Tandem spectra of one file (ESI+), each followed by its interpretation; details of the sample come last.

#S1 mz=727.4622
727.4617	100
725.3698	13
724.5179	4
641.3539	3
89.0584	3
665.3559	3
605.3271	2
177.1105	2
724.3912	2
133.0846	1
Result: By mass alone: 89.0584 C4H9O2+. Commonly read as 89.0584 (polyethylene glycol unit), though other structures fit. Observed at 6.4 min.

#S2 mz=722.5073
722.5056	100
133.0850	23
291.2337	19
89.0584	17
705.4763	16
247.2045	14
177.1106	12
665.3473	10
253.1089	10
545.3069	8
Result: Ion formula probably C37H72NO12+. Observed at 6.4 min.

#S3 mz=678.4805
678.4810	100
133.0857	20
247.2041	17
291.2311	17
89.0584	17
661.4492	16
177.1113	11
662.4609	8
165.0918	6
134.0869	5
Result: Losses from the precursor: NH3 to 661.4492. By mass alone: 133.0857 C6H13O3+, 89.0584 C4H9O2+. Commonly read as 133.0857 (polyethylene glycol unit), 89.0584 (polyethylene glycol unit), though other structures fit. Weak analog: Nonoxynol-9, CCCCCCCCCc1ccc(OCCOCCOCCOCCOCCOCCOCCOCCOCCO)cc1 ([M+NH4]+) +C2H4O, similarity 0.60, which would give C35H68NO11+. Observed at 6.4 min.

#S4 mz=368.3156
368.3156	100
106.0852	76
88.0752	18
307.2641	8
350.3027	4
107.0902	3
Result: Likely the lipid FA 18:2 amide of diethanolamine (C22H41NO3, [M+H]+). Observed at 6.4 min.
Fragment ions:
m/z 88.0752 C4H10NO+
m/z 106.0852 C4H12NO2+
m/z 350.3027 C22H40NO2+ (H2O lost)
m/z 368.3156 precursor

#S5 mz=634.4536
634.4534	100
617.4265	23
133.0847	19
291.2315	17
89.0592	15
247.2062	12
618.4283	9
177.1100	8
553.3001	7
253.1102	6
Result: Losses from the precursor: NH3 to 617.4265. By mass alone: 89.0592 C4H9O2+. Commonly read as 89.0592 (polyethylene glycol unit), though other structures fit. Observed at 6.5 min.

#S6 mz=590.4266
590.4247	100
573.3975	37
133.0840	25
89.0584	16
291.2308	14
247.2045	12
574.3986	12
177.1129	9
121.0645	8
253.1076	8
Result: Ion formula probably C31H60NO9+. Observed at 6.5 min.
Fragment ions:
m/z 121.0645 C8H9O+
m/z 247.2045 C17H27O+
m/z 253.1076 C16H15NO2+•
m/z 291.2308 C19H31O2+
m/z 573.3975 C31H57O9+ (NH3 lost)
m/z 590.4247 precursor

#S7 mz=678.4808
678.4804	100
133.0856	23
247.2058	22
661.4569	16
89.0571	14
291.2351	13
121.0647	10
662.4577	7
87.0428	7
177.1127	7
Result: By mass alone: 133.0856 C6H13O3+, 121.0647 C8H9O+, 87.0428 C4H7O2+. Commonly read as 133.0856 (polyethylene glycol unit), though other structures fit. Observed at 6.5 min.

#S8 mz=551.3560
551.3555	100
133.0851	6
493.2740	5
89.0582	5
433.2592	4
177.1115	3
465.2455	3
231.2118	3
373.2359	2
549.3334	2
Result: Tentatively CCCCCCCCCc1ccc(OCCOCCOCCOCCOCCOCCOCCO)cc1 or a related isomer (C29H52O8, [M+Na]+). Another ion of the same compound would help confirm this. Observed at 6.5 min.
Fragment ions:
m/z 465.2455 C23H38NaO8+ (C6H14 lost)
m/z 493.2740 C25H42NaO8+ (C4H10 lost)
m/z 551.3555 precursor

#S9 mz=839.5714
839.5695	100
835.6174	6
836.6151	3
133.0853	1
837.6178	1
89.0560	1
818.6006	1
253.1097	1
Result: Ion formula probably C41H84NaO15+. Another ion of the same compound would help confirm this. Observed at 6.5 min.

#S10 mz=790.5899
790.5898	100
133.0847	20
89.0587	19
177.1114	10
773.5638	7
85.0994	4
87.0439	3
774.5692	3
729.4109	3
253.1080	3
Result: By mass alone: 89.0587 C4H9O2+, 87.0439 C4H7O2+. Commonly read as 89.0587 (polyethylene glycol unit), though other structures fit. Observed at 6.5 min.

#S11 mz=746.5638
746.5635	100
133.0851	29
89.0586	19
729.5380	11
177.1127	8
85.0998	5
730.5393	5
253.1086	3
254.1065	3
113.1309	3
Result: By mass alone: 113.1309 C8H17+, 89.0586 C4H9O2+, 85.0998 C6H13+. Commonly read as 89.0586 (polyethylene glycol unit), though other structures fit. Observed at 6.5 min.

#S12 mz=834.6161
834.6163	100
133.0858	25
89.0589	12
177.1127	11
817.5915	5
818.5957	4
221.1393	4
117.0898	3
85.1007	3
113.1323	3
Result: By mass alone: 133.0858 C6H13O3+, 113.1323 C8H17+, 89.0589 C4H9O2+, 85.1007 C6H13+. Commonly read as 133.0858 (polyethylene glycol unit), 89.0589 (polyethylene glycol unit), though other structures fit. Observed at 6.5 min.

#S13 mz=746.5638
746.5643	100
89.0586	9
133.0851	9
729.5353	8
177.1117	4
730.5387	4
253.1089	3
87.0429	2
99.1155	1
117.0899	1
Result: Losses from the precursor: NH3 to 729.5353. By mass alone: 99.1155 C7H15+, 89.0586 C4H9O2+, 87.0429 C4H7O2+. Commonly read as 89.0586 (polyethylene glycol unit), though other structures fit. Observed at 6.5 min.

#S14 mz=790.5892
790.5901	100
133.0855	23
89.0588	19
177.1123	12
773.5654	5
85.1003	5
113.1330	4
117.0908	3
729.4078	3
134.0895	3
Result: By mass alone: 133.0855 C6H13O3+, 117.0908 C6H13O2+, 89.0588 C4H9O2+, 85.1003 C6H13+. Commonly read as 133.0855 (polyethylene glycol unit), 89.0588 (polyethylene glycol unit), though other structures fit. Observed at 6.5 min.

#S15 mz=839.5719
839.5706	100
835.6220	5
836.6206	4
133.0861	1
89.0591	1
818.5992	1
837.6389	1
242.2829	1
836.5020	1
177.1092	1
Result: Ion formula probably C41H84NaO15+. Another ion of the same compound would help confirm this. Observed at 6.5 min.

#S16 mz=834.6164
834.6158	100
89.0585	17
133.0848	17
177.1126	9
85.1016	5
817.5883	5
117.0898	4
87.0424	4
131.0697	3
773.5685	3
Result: Losses from the precursor: NH3 to 817.5883. By mass alone: 131.0697 C6H11O3+, 89.0585 C4H9O2+, 85.1016 C6H13+. Commonly read as 89.0585 (polyethylene glycol unit), though other structures fit. Observed at 6.5 min.

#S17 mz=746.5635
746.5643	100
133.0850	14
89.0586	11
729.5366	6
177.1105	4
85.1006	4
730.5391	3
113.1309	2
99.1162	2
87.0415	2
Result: Losses from the precursor: NH3 to 729.5366. By mass alone: 113.1309 C8H17+, 99.1162 C7H15+, 89.0586 C4H9O2+, 85.1006 C6H13+. Commonly read as 89.0586 (polyethylene glycol unit), though other structures fit. Observed at 6.5 min.

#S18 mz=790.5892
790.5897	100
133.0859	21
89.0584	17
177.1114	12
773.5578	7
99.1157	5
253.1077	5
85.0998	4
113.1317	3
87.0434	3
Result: Losses from the precursor: NH3 to 773.5578. By mass alone: 133.0859 C6H13O3+, 113.1317 C8H17+, 99.1157 C7H15+, 89.0584 C4H9O2+, 87.0434 C4H7O2+, 85.0998 C6H13+. Commonly read as 133.0859 (polyethylene glycol unit), 89.0584 (polyethylene glycol unit), though other structures fit. Observed at 6.5 min.

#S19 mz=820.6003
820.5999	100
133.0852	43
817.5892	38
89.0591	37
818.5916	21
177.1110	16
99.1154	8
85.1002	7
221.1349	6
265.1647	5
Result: Likely formula C40H82O15 ([M+NH4]+, ion C40H86NO15+). Observed at 6.6 min.
Fragment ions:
m/z 85.1002 C6H13+
m/z 89.0591 C4H9O2+
m/z 99.1154 C7H15+
m/z 133.0852 C6H13O3+
m/z 177.1110 C8H17O4+
m/z 265.1647 C15H23NO3+•
m/z 820.5999 precursor
Candidates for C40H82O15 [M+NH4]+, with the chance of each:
CCCCCCCCCCCCOCCOCCOCCOCCOCCOCCOCCOCCOCCOCCOCCOCCOCCOCCO: 38%
other: 62%

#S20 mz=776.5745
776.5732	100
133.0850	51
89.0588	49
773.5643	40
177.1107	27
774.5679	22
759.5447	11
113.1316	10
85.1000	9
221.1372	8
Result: Likely formula C38H78O14 ([M+NH4]+, ion C38H82NO14+). Observed at 6.6 min.
Fragment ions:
m/z 85.1000 C6H13+
m/z 89.0588 C4H9O2+
m/z 113.1316 C8H17+
m/z 133.0850 C6H13O3+
m/z 177.1107 C8H17O4+
m/z 221.1372 C10H21O5+
m/z 759.5447 C38H79O14+ (NH3 lost)
m/z 776.5732 precursor
Candidates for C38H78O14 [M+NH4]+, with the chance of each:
CCCCCCCCCCCCOCCOCCOCCOCCOCCOCCOCCOCCOCCOCCOCCOCCOCCO: 43%
other: 57%

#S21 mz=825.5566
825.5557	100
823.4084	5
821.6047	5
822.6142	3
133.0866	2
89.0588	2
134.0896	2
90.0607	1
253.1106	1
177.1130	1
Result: By mass alone: 89.0588 C4H9O2+. Commonly read as 89.0588 (polyethylene glycol unit), though other structures fit. Observed at 6.6 min.

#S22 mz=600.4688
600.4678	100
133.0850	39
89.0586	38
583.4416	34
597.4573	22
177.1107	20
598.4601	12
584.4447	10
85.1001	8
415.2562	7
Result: Likely Polidocanol, CCCCCCCCCCCCOCCOCCOCCOCCOCCOCCOCCOCCOCCO or a close isomer (C30H62O10, [M+NH4]+). Observed at 6.6 min.
Fragment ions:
m/z 85.1001 C6H13+
m/z 89.0586 C4H9O2+
m/z 133.0850 C6H13O3+
m/z 177.1107 C8H17O4+
m/z 583.4416 C30H63O10+ (NH3 lost)
m/z 600.4678 precursor
Candidates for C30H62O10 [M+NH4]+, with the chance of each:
Polidocanol, CCCCCCCCCCCCOCCOCCOCCOCCOCCOCCOCCOCCOCCO: 38%
other: 62%

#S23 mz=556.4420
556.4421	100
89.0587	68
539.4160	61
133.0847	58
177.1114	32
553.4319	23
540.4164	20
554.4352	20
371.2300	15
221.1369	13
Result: Likely formula C28H58O9 ([M+NH4]+, ion C28H62NO9+). A better scan would help confirm this. Observed at 6.7 min.
Fragment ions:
m/z 89.0587 C4H9O2+
m/z 133.0847 C6H13O3+
m/z 177.1114 C8H17O4+
m/z 221.1369 C10H21O5+
Candidates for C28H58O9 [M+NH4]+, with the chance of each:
Octaethylene glycol monododecyl ether, CCCCCCCCCCCCOCCOCCOCCOCCOCCOCCOCCOCCO: 38%
CCCCCCCCCCOCCOCCOCCOCCOCCOCCOCCOCCOCC: 3%
other: 59%

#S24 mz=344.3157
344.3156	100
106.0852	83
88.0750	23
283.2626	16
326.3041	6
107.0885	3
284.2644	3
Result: Likely N,N-bis(2-hydroxyethyl)hexadecanamide, CCCCCCCCCCCCCCCC(=O)N(CCO)CCO or a close isomer (C20H41NO3, [M+H]+). Class: Fatty Acyls. Observed at 6.7 min.
Fragment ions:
m/z 88.0750 C4H10NO+
m/z 106.0852 C4H12NO2+
m/z 283.2626 C18H35O2+ (C2H7NO lost)
m/z 326.3041 C20H40NO2+ (H2O lost)
m/z 344.3156 precursor
Candidates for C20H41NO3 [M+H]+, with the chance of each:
N,N-bis(2-hydroxyethyl)hexadecanamide, CCCCCCCCCCCCCCCC(=O)N(CCO)CCO: 78%
other: 22%

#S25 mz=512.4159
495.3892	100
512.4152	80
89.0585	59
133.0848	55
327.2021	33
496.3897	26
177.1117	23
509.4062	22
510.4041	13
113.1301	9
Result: Ion formula probably C26H58NO8+. A better scan would help confirm this. Observed at 6.7 min.
Fragment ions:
m/z 89.0585 C4H9O2+
m/z 133.0848 C6H13O3+
m/z 177.1117 C8H17O4+
m/z 495.3892 C26H55O8+ (NH3 lost)
m/z 512.4152 precursor
Candidates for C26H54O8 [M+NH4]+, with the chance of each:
Dodecylheptaglycol, CCCCCCCCCCCCOCCOCCOCCOCCOCCOCCOCCO: 27%
other: 73%

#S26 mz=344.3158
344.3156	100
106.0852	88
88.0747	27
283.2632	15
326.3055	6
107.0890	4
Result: Likely N,N-bis(2-hydroxyethyl)hexadecanamide, CCCCCCCCCCCCCCCC(=O)N(CCO)CCO or a close isomer (C20H41NO3, [M+H]+). Class: Fatty Acyls. Observed at 6.7 min.
Fragment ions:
m/z 88.0747 C4H10NO+
m/z 106.0852 C4H12NO2+
m/z 283.2632 C18H35O2+ (C2H7NO lost)
m/z 344.3156 precursor
Candidates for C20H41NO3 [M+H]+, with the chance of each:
N,N-bis(2-hydroxyethyl)hexadecanamide, CCCCCCCCCCCCCCCC(=O)N(CCO)CCO: 78%
other: 22%

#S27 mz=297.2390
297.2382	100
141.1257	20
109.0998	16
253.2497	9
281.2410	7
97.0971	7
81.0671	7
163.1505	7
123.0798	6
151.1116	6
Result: No annotation. Observed at 6.7 min.

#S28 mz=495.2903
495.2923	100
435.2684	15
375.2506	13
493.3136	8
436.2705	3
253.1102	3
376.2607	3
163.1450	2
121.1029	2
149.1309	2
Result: Ion formula probably C25H44NaO8+. A better scan would help confirm this. Observed at 6.7 min.
Fragment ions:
m/z 149.1309 C11H17+
m/z 376.2607 C23H36O4+•
m/z 435.2684 C23H40NaO6+ (C2H4O2 lost)
m/z 495.2923 precursor

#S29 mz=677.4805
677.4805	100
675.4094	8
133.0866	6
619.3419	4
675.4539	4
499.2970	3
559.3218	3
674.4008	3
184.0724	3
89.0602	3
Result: By mass alone: 89.0602 C4H9O2+. Commonly read as 89.0602 (polyethylene glycol unit), though other structures fit. Observed at 6.7 min.

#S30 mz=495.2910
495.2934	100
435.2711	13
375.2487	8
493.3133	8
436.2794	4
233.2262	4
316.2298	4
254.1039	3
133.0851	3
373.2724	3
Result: Ion formula probably C25H44NaO8+. Observed at 6.8 min.
Fragment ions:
m/z 133.0851 C6H13O3+
m/z 233.2262 C17H29+
m/z 373.2724 C24H37O3+
m/z 495.2934 precursor

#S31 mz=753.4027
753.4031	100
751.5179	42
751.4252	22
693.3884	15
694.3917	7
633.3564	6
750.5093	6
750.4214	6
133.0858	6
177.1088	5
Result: By mass alone: 133.0858 C6H13O3+. Observed at 6.8 min.

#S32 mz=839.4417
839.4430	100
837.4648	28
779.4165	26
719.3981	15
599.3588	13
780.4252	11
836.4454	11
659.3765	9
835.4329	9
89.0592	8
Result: Losses from the precursor: C2H4O2 to 779.4165, C6H12O6 to 659.3765. By mass alone: 89.0592 C4H9O2+. Commonly read as 89.0592 (polyethylene glycol unit), though other structures fit. Observed at 6.8 min.

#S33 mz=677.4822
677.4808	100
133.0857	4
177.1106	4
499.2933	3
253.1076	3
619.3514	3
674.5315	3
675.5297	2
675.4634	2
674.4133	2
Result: By mass alone: 133.0857 C6H13O3+. Commonly read as 133.0857 (polyethylene glycol unit), though other structures fit. Observed at 6.8 min.

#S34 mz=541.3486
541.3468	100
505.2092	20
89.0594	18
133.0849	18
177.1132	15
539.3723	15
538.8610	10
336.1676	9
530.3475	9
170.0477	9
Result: By mass alone: 89.0594 C4H9O2+. Commonly read as 89.0594 (polyethylene glycol unit), though other structures fit. Observed at 6.8 min.

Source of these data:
Sample origin: Homo sapiens
Mass spectrometer: maXis impact HD
This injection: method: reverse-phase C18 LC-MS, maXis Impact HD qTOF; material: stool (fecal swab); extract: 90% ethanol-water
Study: American Gut Phase 1 - Metabolomics
